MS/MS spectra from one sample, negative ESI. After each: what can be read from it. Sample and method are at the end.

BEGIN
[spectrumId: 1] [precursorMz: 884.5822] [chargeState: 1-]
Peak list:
- m/z 78.9581 I 642
- m/z 96.9691 I 232 ann H2O4P-
- m/z 152.9955 I 388
- m/z 241.0120 I 917 ann C6H10O8P-
- m/z 283.2654 I 999 ann C18H35O2-
- m/z 284.2677 I 557
- m/z 301.2195 I 240 ann C20H29O2-
- m/z 302.2204 I 171
- m/z 349.2741 I 183
- m/z 702.1614 I 168
END
Ion formula probably C51H83NO9P-. Another ion of the same compound would help confirm this. The spectrum may be mixed. Retention 9.5 min.

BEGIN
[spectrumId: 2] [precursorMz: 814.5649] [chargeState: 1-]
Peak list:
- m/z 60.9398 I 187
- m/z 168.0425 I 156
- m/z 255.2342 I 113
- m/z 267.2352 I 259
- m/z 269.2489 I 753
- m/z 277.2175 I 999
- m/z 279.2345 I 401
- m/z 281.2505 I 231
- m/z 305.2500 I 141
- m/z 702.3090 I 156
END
Ion formula probably C44H81NO10P-. Retention 9.8 min.

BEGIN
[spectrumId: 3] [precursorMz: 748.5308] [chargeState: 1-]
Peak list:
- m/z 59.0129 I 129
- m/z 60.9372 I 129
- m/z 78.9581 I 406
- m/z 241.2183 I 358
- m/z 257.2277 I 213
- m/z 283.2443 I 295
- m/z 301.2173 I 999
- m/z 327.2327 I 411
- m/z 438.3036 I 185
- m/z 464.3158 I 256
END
Ion formula probably C43H75NO7P-. Retention 9.3 min.

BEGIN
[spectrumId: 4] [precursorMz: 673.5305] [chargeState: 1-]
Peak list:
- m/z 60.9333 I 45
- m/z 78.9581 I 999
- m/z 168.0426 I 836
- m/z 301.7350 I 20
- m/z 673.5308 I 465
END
Ion formula probably C37H74N2O6P-. Another ion of the same compound would help confirm this. Retention 9.3 min.

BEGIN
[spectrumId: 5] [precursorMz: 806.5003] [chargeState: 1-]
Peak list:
- m/z 60.9368 I 52
- m/z 78.9581 I 234
- m/z 96.9686 I 31
- m/z 152.9954 I 480
- m/z 255.2333 I 999 ann C16H31O2-
- m/z 327.2341 I 79 ann C22H31O2-
- m/z 391.2252 I 201
- m/z 409.2335 I 41
- m/z 702.6981 I 47
- m/z 719.4670 I 43 ann C41H68O8P-
END
The ion is C44H73NO10P-. This scan alone may not settle the call. Retention 9.3 min.

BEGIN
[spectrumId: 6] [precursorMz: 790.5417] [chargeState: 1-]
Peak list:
- m/z 59.0129 I 54
- m/z 60.9360 I 65
- m/z 78.9577 I 138
- m/z 168.0427 I 92
- m/z 224.0696 I 70 ann C7H15NO5P-
- m/z 257.2270 I 141
- m/z 281.2491 I 999 ann C18H33O2-
- m/z 301.2180 I 632 ann C20H29O2-
- m/z 303.2342 I 53 ann C20H31O2-
- m/z 506.3274 I 35
END
Ion C45H77NO8P-, likely [M-H]- of C45H78NO8P; structure open. Likely class: Glycerophospholipids. Retention 9.3 min.
Structure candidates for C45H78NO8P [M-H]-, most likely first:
- 30% PE-NMe2(18:1(11Z)/20:5(5Z,8Z,11Z,14Z,17Z)), CCC=CCC=CCC=CCC=CCC=CCCCC(=O)OC(COC(=O)CCCCCCCCCC=CCCCCCC)COP(=O)(O)OCCN(C)C
- 17% PE-NMe2(20:5(5Z,8Z,11Z,14Z,17Z)/18:1(9Z)), CCC=CCC=CCC=CCC=CCC=CCCCC(=O)OCC(COP(=O)(O)OCCN(C)C)OC(=O)CCCCCCCC=CCCCCCCCC
- 53% something else

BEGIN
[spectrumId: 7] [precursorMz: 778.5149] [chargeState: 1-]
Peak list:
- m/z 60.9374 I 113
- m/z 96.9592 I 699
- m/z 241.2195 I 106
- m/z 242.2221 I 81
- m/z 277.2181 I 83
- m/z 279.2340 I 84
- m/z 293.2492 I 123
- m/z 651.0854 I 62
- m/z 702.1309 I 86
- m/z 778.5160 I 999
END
Ion formula probably C40H76NO11S-. Retention 9.1 min.

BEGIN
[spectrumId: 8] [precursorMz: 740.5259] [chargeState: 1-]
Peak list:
- m/z 60.9388 I 46
- m/z 78.9580 I 73
- m/z 168.0421 I 55
- m/z 224.0691 I 50
- m/z 253.2179 I 93 ann C16H29O2-
- m/z 255.2331 I 840 ann C16H31O2-
- m/z 255.2635 I 48
- m/z 277.2178 I 999 ann C18H29O2-
- m/z 279.2343 I 126 ann C18H31O2-
- m/z 301.7076 I 70
END
Ion C41H75NO8P-, likely [M-H]- of C41H76NO8P; structure open. Retention 9.5 min.
Structure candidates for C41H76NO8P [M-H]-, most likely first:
- 19% CCC=CCC=CCC=CCCCCCCCC(=O)OCC(COP(=O)(O)OCCN(C)C)OC(=O)CCCCCCCCCCCCCCC
- 18% CCC=CCC=CCC=CCCCCCCCC(=O)OC(COC(=O)CCCCCCCCCCCCCCC)COP(=O)(O)OCCN(C)C
- 63% something else

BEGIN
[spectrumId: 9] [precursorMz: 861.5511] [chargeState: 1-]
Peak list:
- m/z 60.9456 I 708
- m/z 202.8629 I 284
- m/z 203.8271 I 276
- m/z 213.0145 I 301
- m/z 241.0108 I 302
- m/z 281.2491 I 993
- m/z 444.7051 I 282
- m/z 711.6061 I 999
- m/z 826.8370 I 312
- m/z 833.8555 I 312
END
Ion formula probably C45H82O13P-. Some main peaks are unassigned, so the spectrum may be mixed. The spectrum may be mixed. Retention 10.0 min.

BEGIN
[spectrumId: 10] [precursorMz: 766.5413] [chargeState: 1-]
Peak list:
- m/z 60.9381 I 24
- m/z 78.9580 I 48
- m/z 168.0423 I 38
- m/z 277.2162 I 49
- m/z 279.2333 I 999 ann C18H31O2-
- m/z 281.2472 I 63
END
Ion C43H77NO8P-, likely [M-H]- of C43H78NO8P; structure open. This scan alone may not settle the call. Retention 9.3 min.
Structure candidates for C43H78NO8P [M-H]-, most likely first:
- 16% CCC=CCC=CCC=CCCCCCCCC(=O)OCC(COP(=O)(O)OCCN(C)C)OC(=O)CCCCCCCCCC=CCCCCCC
- 84% something else

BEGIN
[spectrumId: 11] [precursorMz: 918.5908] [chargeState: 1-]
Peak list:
- m/z 78.9580 I 117
- m/z 112.9846 I 142
- m/z 114.9639 I 81
- m/z 168.0418 I 113
- m/z 257.2283 I 212 ann C19H29-
- m/z 301.2179 I 999 ann C20H29O2-
- m/z 338.7671 I 86
- m/z 349.2755 I 982 ann C22H37O3-
- m/z 702.6298 I 106
- m/z 848.9359 I 90
END
Ion C51H85NO11P-, likely [M+HCOO]- of C50H84NO9P; structure open. Retention 9.2 min.
Structure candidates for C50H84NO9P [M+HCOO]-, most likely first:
- 7% CCC=CCC=CCC=CCC=CCC=CCCCC(=O)OC(COC(=O)CCCCCCCCCCc1oc(CCCCC)c(C)c1C)COP(=O)([O-])OCC[N+](C)(C)C (in silico)
- 4% CCC=CCC=CCC=CCC=CCC=CCCCC(=O)OCC(COP(=O)([O-])OCC[N+](C)(C)C)OC(=O)CCCCCCCCCCc1oc(CCCCC)c(C)c1C (in silico)
- 89% something else

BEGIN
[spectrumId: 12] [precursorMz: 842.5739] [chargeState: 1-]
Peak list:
- m/z 60.9373 I 115
- m/z 78.9579 I 217
- m/z 168.0427 I 133 ann C8H8O4-•
- m/z 224.0695 I 82 ann C7H15NO5P-
- m/z 283.2447 I 278 ann C21H31-
- m/z 307.2648 I 999 ann C20H35O2-
- m/z 327.2338 I 519 ann C22H31O2-
- m/z 329.2492 I 93 ann C22H33O2-
- m/z 532.3419 I 97 ann C27H51NO7P-
- m/z 701.9901 I 84
END
Ion formula probably C49H81NO8P-. Another ion of the same compound would help confirm this. Retention 9.8 min.

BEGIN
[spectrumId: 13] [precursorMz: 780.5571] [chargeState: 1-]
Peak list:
- m/z 59.0128 I 67
- m/z 60.9414 I 71
- m/z 78.9580 I 128
- m/z 168.0431 I 57 ann C4H11NO4P-
- m/z 224.0703 I 69 ann C7H15NO5P-
- m/z 259.2437 I 70 ann C19H31-
- m/z 269.2493 I 808 ann C17H33O2-
- m/z 303.2332 I 999 ann C20H31O2-
- m/z 494.3270 I 46 ann C24H49NO7P-
- m/z 701.9911 I 57
END
Ion C44H79NO8P-, likely [M-H]- of C44H80NO8P; structure open. Retention 10.2 min.
Structure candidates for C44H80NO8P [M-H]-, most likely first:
- 12% CCCCCC=CCC=CCC=CCC=CCCCC(=O)OC(COC(=O)CCCCCCCCCCCCCCCC)COP(=O)(O)OCCN(C)C (in silico)
- 4% CCCCCC=CCC=CCC=CCC=CCCCC(=O)OCC(COP(=O)(O)OCCN(C)C)OC(=O)CCCCCCCCCCCCCCCC (in silico)
- 84% something else

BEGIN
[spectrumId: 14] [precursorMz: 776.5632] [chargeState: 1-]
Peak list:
- m/z 59.0127 I 208
- m/z 60.9372 I 157
- m/z 78.9579 I 473
- m/z 253.2176 I 195 ann C16H29O2-
- m/z 255.2337 I 177 ann C16H31O2-
- m/z 269.2496 I 999 ann C17H33O2-
- m/z 283.2429 I 731
- m/z 301.7040 I 171
- m/z 327.2331 I 994 ann C15H36O5P-
- m/z 466.3301 I 276
END
Ion formula probably C45H79NO7P-. Another ion of the same compound would help confirm this. The spectrum may be mixed. Retention 10.1 min.

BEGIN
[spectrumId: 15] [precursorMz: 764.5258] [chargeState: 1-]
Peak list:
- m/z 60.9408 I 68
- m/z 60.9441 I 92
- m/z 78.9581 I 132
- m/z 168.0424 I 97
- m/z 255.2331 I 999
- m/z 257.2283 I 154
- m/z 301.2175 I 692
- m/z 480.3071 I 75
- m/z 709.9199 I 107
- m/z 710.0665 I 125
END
The ion is C43H75NO8P-. Retention 9.4 min.

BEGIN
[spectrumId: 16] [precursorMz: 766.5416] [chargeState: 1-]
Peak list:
- m/z 60.9365 I 66
- m/z 60.9394 I 49
- m/z 78.9579 I 112
- m/z 168.0420 I 76
- m/z 224.0698 I 65 ann C7H15NO5P-
- m/z 255.2330 I 779
- m/z 259.2438 I 81 ann C19H31-
- m/z 303.2334 I 999 ann C20H31O2-
- m/z 480.3057 I 48
- m/z 702.2291 I 75
END
[M-H]- of C43H78NO8P; a weak lead is CCC=CCC=CCC=CCC=CCCCCCCC(=O)OCC(COP(=O)(O)OCCN(C)C)OC(=O)CCCCCCCCCCCCCCC or something close to it. Likely class: Glycerophospholipids. Retention 9.9 min.
Structure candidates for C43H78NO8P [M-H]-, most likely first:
- 17% CCCCCC=CCC=CCC=CCC=CCCCC(=O)OC(COC(=O)CCCCCCCCCCCCCCC)COP(=O)(O)OCCN(C)C
- 6% CCC=CCC=CCC=CCC=CCCCCCCC(=O)OCC(COP(=O)(O)OCCN(C)C)OC(=O)CCCCCCCCCCCCCCC
- 77% something else

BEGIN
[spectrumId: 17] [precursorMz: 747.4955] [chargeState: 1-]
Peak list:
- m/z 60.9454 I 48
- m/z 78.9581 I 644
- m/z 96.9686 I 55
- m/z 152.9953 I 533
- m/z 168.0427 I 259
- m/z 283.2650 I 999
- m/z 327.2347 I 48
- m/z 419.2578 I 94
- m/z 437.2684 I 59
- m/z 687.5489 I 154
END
Ion formula probably C43H72O8P-. This scan alone may not settle the call. The spectrum may be mixed. Retention 10.0 min.

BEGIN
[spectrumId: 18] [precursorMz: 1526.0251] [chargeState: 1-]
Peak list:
- m/z 140.0118 I 125 ann C2H7NO4P-
- m/z 196.0368 I 108
- m/z 229.1971 I 57 ann C17H25-
- m/z 255.2331 I 999 ann C16H31O2-
- m/z 283.2434 I 337 ann C21H31-
- m/z 327.2335 I 725 ann C22H31O2-
- m/z 452.2783 I 138
- m/z 544.9777 I 56
- m/z 709.6327 I 169
- m/z 762.5135 I 204
END
[2M-H]- of PE 38:6, C43H74NO8P. Another ion of the same compound would help confirm this. Retention 9.8 min.

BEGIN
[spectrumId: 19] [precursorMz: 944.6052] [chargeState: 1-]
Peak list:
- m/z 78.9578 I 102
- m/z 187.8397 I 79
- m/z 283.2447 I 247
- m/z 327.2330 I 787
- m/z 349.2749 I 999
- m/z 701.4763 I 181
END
Ion formula probably C53H87NO11P-. Retention 9.5 min.

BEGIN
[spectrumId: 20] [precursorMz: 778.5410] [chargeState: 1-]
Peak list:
- m/z 59.0128 I 85
- m/z 60.9360 I 49
- m/z 78.9580 I 140
- m/z 168.0428 I 119 ann C8H8O4-•
- m/z 224.0699 I 81 ann C7H15NO5P-
- m/z 241.2180 I 77 ann C15H29O2-
- m/z 257.2282 I 177 ann C19H29-
- m/z 269.2491 I 999 ann C17H33O2-
- m/z 301.2178 I 873 ann C20H29O2-
- m/z 494.3277 I 76 ann C24H49NO7P-
END
Ion C44H77NO8P-, likely [M-H]- of C44H78NO8P; structure open. Retention 9.7 min.

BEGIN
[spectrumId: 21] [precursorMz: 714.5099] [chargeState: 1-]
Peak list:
- m/z 60.9370 I 35
- m/z 78.9580 I 63
- m/z 168.0430 I 93 ann C4H11NO4P-
- m/z 224.0695 I 37
- m/z 227.2017 I 999
- m/z 253.2176 I 789 ann C16H29O2-
- m/z 253.2480 I 31
- m/z 279.2337 I 588 ann C18H31O2-
- m/z 714.5076 I 25 ann C39H73NO8P- (precursor)
END
The ion is C39H73NO8P-. Retention 9.1 min.

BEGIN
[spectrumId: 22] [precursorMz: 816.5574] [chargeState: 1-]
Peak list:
- m/z 60.9358 I 66
- m/z 60.9394 I 55
- m/z 78.9581 I 94
- m/z 168.0427 I 109 ann C8H8O4-•
- m/z 224.0698 I 62 ann C7H15NO5P-
- m/z 281.2492 I 999 ann C18H33O2-
- m/z 281.2843 I 60
- m/z 283.2441 I 258 ann C21H31-
- m/z 327.2334 I 502 ann C22H31O2-
- m/z 506.3285 I 64
END
Ion C47H79NO8P-, likely [M-H]- of C47H80NO8P; structure open. Retention 9.7 min.
Structure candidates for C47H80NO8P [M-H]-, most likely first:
- 17% CCC=CCC=CCC=CCC=CCC=CCC=CCCC(=O)OC(COC(=O)CCCCCCCC=CCCCCCCCC)COP(=O)(O)OCCN(C)C
- 13% CCC=CCC=CCC=CCC=CCC=CCC=CCCC(=O)OCC(COP(=O)(O)OCCN(C)C)OC(=O)CCCCCCCC=CCCCCCCCC
- 70% something else

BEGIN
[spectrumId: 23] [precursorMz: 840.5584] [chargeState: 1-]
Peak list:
- m/z 59.0130 I 67
- m/z 60.9356 I 88
- m/z 78.9581 I 162
- m/z 168.0431 I 120 ann C4H11NO4P-
- m/z 224.0692 I 90
- m/z 283.2443 I 134 ann C21H31-
- m/z 303.2333 I 268 ann C20H31O2-
- m/z 305.2492 I 999 ann C20H33O2-
- m/z 327.2336 I 275 ann C22H31O2-
- m/z 329.2487 I 106
END
Ion C49H79NO8P-, likely [M-H]- of C49H80NO8P; structure open. Likely class: Glycerophospholipids. Retention 9.0 min.
Structure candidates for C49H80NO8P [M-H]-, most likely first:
- 19% CCC=CCC=CCC=CCC=CCC=CCC=CCCC(=O)OC(COC(=O)CCCCCCC=CCC=CCC=CCCCCC)COP(=O)(O)OCCN(C)C
- 16% CCC=CCC=CCC=CCC=CCC=CCC=CCCC(=O)OCC(COP(=O)(O)OCCN(C)C)OC(=O)CCCCCCC=CCC=CCC=CCCCCC
- 65% something else

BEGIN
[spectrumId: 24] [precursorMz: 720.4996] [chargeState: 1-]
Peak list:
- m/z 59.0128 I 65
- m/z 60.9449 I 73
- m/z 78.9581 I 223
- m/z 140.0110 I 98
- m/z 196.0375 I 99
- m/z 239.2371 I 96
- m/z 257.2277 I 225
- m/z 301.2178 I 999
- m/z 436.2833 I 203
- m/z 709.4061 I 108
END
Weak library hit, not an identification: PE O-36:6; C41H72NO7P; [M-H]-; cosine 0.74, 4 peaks. Retention 9.9 min.

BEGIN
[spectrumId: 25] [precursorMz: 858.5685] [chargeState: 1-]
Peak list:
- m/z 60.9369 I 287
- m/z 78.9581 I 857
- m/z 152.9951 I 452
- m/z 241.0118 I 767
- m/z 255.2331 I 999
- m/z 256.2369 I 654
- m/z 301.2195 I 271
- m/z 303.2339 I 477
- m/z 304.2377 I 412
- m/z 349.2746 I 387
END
Ion formula probably C49H81NO9P-. Another ion of the same compound would help confirm this. The spectrum may be mixed. Retention 9.2 min.

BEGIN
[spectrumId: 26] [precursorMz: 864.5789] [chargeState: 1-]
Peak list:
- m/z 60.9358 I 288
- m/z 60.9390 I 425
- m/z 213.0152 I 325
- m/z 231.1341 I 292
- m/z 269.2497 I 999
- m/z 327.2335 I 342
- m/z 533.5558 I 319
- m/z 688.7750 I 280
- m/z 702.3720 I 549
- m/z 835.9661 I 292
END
Ion formula probably C48H83NO10P-. This scan alone may not settle the call. The spectrum may be mixed. Retention 10.0 min.

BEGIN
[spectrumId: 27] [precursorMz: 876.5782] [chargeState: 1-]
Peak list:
- m/z 60.9370 I 174
- m/z 168.0425 I 102
- m/z 277.2178 I 170 ann C18H29O2-
- m/z 279.2337 I 999 ann C18H31O2-
- m/z 303.2331 I 133
- m/z 305.2507 I 251 ann C20H33O2-
- m/z 329.2488 I 529 ann C22H33O2-
- m/z 331.2656 I 308 ann C22H35O2-
- m/z 542.3214 I 82
- m/z 701.7859 I 161
END
Tentatively the lipid PC 40:7 (C48H82NO8P, [M+HCOO]-). This scan alone may not settle the call. Retention 9.2 min.

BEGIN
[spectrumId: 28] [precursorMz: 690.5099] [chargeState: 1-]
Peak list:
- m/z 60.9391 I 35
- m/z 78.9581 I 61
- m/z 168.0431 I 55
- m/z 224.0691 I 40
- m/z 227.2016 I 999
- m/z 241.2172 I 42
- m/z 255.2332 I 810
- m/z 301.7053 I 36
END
Tentatively the lipid PE 32:0 (C37H74NO8P, [M-H]-). Retention 9.8 min.

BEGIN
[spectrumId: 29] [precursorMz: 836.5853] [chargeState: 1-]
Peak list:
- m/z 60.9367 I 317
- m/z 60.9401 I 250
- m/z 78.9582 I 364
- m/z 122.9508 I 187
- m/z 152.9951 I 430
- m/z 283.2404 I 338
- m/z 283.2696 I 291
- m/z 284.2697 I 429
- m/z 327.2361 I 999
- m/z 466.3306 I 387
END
The ion is C47H83NO9P-. This scan alone may not settle the call. Retention 10.2 min.

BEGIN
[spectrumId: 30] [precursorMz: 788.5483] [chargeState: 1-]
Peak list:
- m/z 60.9367 I 66
- m/z 78.9581 I 112
- m/z 241.2178 I 489 ann C15H29O2-
- m/z 253.2182 I 205 ann C16H29O2-
- m/z 267.2327 I 186
- m/z 279.2335 I 999 ann C18H31O2-
- m/z 281.2482 I 70
- m/z 329.2499 I 369 ann C22H33O2-
- m/z 331.2657 I 87 ann C22H35O2-
- m/z 703.0623 I 76
END
Ion formula probably C42H79NO10P-. Retention 9.5 min.

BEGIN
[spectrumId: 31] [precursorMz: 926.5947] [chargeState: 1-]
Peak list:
- m/z 168.0416 I 199
- m/z 283.2429 I 287
- m/z 303.2336 I 401 ann C20H31O2-
- m/z 327.2337 I 398 ann C22H31O2-
- m/z 329.2488 I 251
- m/z 331.2648 I 999 ann C22H35O2-
- m/z 397.7149 I 160
- m/z 462.7036 I 157
- m/z 620.0801 I 145
- m/z 712.2266 I 430
END
Ion C53H85NO10P-, likely [M+CH3COO]- of C51H82NO8P; structure open. This scan alone may not settle the call. Retention 9.3 min.

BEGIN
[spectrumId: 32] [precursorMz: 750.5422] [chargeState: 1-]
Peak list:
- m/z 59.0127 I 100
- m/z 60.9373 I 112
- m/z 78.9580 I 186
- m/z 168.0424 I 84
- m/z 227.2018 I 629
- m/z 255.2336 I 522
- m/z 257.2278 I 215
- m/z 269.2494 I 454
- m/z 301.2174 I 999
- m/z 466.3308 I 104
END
Tentative formulas, best first: C45H72N3O6-, score 0.09. Small ions: 168.0424 C6H6N3O3-. Retention 9.8 min.

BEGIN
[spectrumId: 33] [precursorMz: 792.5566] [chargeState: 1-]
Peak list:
- m/z 60.9376 I 87
- m/z 78.9581 I 189
- m/z 168.0426 I 121 ann C8H8O4-•
- m/z 203.1799 I 61
- m/z 224.0692 I 109 ann C11H12O5-•
- m/z 255.2335 I 354 ann C16H31O2-
- m/z 257.2283 I 186 ann C19H29-
- m/z 283.2647 I 999 ann C18H35O2-
- m/z 301.2179 I 757 ann C20H29O2-
- m/z 329.2487 I 122
END
Ion C45H79NO8P-, likely [M-H]- of C45H80NO8P; structure open. Retention 10.1 min.

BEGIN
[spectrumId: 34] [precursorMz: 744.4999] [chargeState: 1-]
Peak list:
- m/z 60.9434 I 155
- m/z 78.9580 I 374
- m/z 140.0108 I 174
- m/z 152.9945 I 112
- m/z 257.2282 I 262 ann C19H29-
- m/z 281.2488 I 146 ann C18H33O2-
- m/z 301.2178 I 999 ann C20H29O2-
- m/z 303.2343 I 393 ann C20H31O2-
- m/z 460.2870 I 127 ann C23H43NO6P-
- m/z 711.4680 I 189 ann C42H66NO6P-•
END
Ion C43H71NO7P-, likely [M-H]- of C43H72NO7P; structure open. Retention 9.2 min.

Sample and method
Organism: Danio rerio
Instrument: Thermo Q Exactive HF-X Orbitrap
Sample: method: reversed phase C18, positive/negative switching, lipidomics; material: muscle; genotype: tango2 mutant; time: 4 weeks; chromatography: Reversed phase; ACQUITY UPLC BEH C18 (100 x 2.1mm,1.7um)
Study: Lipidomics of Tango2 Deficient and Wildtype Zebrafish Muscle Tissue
